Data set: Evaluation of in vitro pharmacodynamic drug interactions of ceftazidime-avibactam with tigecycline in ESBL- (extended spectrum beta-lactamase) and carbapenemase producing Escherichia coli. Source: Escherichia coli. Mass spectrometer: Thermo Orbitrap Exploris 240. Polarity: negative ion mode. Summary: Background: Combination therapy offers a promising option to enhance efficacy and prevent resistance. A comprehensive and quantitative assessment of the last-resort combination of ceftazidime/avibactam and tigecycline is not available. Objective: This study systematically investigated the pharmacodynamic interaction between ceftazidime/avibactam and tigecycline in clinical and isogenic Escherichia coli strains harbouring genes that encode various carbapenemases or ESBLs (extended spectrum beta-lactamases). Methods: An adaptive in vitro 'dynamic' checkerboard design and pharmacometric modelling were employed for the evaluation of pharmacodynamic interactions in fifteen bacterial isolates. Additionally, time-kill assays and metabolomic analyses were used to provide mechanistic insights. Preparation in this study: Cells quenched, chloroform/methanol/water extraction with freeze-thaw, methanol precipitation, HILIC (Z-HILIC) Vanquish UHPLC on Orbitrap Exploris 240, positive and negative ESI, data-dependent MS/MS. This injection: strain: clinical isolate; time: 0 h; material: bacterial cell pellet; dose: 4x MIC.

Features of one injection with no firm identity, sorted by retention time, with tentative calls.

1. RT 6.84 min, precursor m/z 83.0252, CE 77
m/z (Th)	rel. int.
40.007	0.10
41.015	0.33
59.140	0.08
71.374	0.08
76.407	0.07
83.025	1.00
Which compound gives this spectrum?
Likely formula C3H4N2O ([M-H]-, ion C3H3N2O-).
Chance of each structure for C3H4N2O [M-H]-: N-cyanoacetamide, CC(=O)NC#N: 0.21 | 5-methyl-1,2,4-oxadiazole, Cc1ncno1: 0.04 | none of these: 0.75

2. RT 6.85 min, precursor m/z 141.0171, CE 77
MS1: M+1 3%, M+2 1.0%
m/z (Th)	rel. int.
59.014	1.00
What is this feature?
Best ion formula, uncertain: C4H6NaO4-. This ion alone may not settle the call.
Assigned peaks: m/z 59.014 C2H3O2-

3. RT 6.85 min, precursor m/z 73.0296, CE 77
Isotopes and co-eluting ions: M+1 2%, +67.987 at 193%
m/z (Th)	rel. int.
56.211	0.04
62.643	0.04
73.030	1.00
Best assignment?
Best ion formula, uncertain: C3H5O2-. A better scan would help confirm this.
